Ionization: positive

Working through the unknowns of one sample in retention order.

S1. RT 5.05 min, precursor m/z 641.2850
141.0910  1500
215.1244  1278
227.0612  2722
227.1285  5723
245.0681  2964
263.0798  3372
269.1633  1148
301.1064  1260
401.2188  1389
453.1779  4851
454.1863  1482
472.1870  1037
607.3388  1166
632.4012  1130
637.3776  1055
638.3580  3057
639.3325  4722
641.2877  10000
By mass alone: 141.0910 C8H13O2+.

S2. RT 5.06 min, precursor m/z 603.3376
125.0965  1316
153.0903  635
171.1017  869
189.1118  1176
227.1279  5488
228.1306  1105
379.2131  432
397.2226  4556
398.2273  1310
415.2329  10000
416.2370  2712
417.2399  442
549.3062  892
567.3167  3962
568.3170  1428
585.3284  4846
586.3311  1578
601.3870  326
Tentative composition C30H51O12+.
Peak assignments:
- 125.0965 = C8H13O+
- 153.0903 = C9H13O2+
- 171.1017 = C9H15O3+
- 189.1118 = C9H17O4+
- 227.1279 = C12H19O4+
- 397.2226 = C21H33O7+
- 415.2329 = C21H35O8+
- 549.3062 = C30H45O9+ loss of 3 H2O
- 567.3167 = C30H47O10+ loss of 2 H2O
- 585.3284 = C30H49O11+ loss of H2O

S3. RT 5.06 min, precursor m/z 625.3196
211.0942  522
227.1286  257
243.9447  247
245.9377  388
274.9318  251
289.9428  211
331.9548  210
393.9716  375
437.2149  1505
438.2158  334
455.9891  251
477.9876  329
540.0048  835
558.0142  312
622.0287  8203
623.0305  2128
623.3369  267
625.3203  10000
Tentative composition C30H50NaO12+. This ion alone may not settle the call.

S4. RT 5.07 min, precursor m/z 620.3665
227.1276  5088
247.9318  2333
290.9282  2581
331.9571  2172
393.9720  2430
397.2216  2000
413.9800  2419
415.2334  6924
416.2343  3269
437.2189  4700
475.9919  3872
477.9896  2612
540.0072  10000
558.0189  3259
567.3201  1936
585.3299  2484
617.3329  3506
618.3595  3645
Ion formula C30H54NO12+; adduct and structure open. A better scan would help confirm this. Much of the strong signal is not assigned to this ion.

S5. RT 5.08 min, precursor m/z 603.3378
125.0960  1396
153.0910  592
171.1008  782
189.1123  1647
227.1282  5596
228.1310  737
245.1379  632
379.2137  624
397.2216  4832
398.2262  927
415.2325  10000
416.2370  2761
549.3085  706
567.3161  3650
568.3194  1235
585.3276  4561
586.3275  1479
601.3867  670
Tentative composition C30H51O12+.
Peak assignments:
- 125.0960 = C8H13O+
- 153.0910 = C9H13O2+
- 171.1008 = C9H15O3+
- 189.1123 = C9H17O4+
- 227.1282 = C12H19O4+
- 245.1379 = C12H21O5+
- 397.2216 = C21H33O7+
- 415.2325 = C21H35O8+
- 567.3161 = C30H47O10+ loss of 2 H2O
- 585.3276 = C30H49O11+ loss of H2O

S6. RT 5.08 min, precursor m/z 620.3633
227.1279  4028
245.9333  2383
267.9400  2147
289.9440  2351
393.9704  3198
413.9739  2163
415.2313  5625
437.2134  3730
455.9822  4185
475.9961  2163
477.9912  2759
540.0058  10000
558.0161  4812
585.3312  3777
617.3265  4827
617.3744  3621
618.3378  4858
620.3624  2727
Ion formula C30H54NO12+; adduct and structure open. A better scan would help confirm this. Much of the strong signal is not assigned to this ion.

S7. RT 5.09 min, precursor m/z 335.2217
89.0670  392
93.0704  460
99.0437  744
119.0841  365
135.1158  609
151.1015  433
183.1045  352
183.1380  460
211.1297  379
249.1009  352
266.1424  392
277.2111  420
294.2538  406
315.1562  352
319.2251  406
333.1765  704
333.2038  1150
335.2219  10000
Ion formula C20H31O4+; adduct and structure open.

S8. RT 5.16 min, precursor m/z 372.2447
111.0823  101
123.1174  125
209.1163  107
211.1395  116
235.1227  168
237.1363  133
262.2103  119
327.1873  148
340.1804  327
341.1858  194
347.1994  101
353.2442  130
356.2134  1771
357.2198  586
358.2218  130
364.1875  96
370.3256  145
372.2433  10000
Tentative composition C25H30N3+.

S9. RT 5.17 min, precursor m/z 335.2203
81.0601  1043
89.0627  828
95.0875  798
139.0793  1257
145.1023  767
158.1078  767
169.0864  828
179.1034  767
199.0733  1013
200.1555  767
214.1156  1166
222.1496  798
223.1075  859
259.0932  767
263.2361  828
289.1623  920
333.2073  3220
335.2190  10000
Tentative composition C18H32NaO4+. A better scan would help confirm this.

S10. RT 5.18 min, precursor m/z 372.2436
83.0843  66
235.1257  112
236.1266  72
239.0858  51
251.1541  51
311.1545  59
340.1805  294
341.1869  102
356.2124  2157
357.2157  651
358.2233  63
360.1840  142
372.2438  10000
Tentative composition C25H30N3+. A better scan would help confirm this. Confidence 0.84.
Peak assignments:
- 356.2124 = C24H26N3+ loss of CH4
- 372.2438 = C25H30N3+ precursor

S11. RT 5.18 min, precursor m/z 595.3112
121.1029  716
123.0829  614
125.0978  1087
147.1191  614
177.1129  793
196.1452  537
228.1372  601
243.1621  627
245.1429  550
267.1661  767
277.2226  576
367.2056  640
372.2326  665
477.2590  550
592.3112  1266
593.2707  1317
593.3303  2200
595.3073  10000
Tentative composition C30H44N4NaO7+. This ion alone may not settle the call. Confidence 0.62.
Peak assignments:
- 228.1372 = C15H18NO+
- 243.1621 = C16H21NO+•
- 267.1661 = C9H23N4O5+
- 277.2226 = C12H29N4O3+
- 367.2056 = C27H27O+
- 372.2326 = C26H30NO+
- 595.3073 = C30H44N4NaO7+ precursor

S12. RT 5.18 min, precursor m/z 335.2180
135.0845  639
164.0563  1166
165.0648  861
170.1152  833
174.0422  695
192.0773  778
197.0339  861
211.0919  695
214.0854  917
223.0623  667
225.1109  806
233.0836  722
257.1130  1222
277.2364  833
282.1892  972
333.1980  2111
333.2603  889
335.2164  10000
By mass alone: 164.0563 C6H6N5O+.

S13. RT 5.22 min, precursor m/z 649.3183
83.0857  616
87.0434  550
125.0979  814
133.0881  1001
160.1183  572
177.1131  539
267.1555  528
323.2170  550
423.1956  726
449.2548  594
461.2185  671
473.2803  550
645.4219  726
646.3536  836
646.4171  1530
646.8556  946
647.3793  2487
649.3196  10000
By mass alone: 87.0434 C4H7O2+, 83.0857 C6H11+.

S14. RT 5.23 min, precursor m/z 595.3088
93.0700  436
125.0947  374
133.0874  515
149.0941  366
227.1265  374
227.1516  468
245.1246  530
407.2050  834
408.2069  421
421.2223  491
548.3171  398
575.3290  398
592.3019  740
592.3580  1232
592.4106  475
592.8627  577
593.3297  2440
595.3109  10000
Tentative composition C30H44N4NaO7+. This ion alone may not settle the call. Confidence 0.64.
Peak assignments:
- 93.0700 = C7H9+
- 149.0941 = C8H14NaO+
- 227.1516 = C13H20N2Na+
- 408.2069 = C27H26N3O+
- 595.3109 = C30H44N4NaO7+ precursor

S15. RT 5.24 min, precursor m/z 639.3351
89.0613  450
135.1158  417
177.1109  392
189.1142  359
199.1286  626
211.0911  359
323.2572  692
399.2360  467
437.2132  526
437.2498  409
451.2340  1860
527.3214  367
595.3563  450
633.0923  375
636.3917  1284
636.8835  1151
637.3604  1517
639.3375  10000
Tentative composition C31H52NaO12+.

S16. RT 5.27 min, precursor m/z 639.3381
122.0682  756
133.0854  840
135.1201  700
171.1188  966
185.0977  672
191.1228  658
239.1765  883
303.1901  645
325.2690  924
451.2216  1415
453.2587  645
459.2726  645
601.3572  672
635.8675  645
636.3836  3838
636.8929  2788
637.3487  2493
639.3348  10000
Tentative composition C31H52NaO12+. A better scan would help confirm this.

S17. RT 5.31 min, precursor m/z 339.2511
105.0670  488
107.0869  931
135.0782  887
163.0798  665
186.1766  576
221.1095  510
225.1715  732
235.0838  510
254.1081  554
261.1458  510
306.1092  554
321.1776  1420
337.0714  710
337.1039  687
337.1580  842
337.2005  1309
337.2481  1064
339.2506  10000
Tentative composition C20H35O4+. A better scan would help confirm this.

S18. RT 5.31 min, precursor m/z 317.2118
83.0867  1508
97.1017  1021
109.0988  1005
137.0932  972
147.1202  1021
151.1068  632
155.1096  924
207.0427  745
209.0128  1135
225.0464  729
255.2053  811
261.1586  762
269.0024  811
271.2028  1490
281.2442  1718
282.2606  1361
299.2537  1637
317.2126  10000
By mass alone: 97.1017 C7H13+.

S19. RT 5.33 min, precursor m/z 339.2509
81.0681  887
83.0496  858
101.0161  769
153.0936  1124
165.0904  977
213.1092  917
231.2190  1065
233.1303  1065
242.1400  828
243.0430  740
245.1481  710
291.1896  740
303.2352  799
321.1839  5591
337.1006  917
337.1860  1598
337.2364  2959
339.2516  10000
Tentative composition C20H35O4+. A better scan would help confirm this.

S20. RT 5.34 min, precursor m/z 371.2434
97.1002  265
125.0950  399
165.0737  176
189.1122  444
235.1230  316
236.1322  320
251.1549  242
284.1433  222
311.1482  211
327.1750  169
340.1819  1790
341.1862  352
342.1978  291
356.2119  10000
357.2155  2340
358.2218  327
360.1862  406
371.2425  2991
Tentative composition C20H35O6+. A better scan would help confirm this. Much of the strong signal is not assigned to this ion.

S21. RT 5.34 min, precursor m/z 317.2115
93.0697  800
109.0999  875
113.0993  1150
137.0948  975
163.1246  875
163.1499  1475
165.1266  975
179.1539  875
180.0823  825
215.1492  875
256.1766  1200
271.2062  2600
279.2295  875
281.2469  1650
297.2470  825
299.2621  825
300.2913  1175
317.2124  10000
Ion formula C20H29O3+; adduct and structure open.

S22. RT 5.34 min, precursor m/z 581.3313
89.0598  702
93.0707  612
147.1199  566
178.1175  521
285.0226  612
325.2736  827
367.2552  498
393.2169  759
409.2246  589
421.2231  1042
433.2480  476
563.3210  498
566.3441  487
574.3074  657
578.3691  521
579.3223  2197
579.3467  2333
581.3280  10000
Losses from the precursor: H2O to 563.3210. By mass alone: 89.0598 C4H9O2+. Often a marker: 89.0598 (polyethylene glycol unit); isomers are possible.

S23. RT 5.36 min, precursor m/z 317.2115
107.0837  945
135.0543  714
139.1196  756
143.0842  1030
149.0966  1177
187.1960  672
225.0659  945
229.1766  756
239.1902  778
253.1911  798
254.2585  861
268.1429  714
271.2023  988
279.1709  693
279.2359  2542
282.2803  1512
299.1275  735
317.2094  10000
Tentative composition C20H29O3+.

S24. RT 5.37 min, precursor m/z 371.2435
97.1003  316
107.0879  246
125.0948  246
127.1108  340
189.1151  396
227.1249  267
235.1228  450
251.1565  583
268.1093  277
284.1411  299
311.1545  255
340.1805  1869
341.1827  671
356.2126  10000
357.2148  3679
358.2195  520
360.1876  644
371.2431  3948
Tentative composition C20H35O6+. A better scan would help confirm this. Much of the strong signal is not assigned to this ion.

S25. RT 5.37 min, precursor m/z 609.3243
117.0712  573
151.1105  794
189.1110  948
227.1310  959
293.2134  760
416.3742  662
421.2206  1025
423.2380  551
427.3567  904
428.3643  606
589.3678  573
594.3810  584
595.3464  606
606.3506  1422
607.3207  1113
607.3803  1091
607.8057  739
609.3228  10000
Tentative composition C30H50NaO11+. This ion alone may not settle the call.
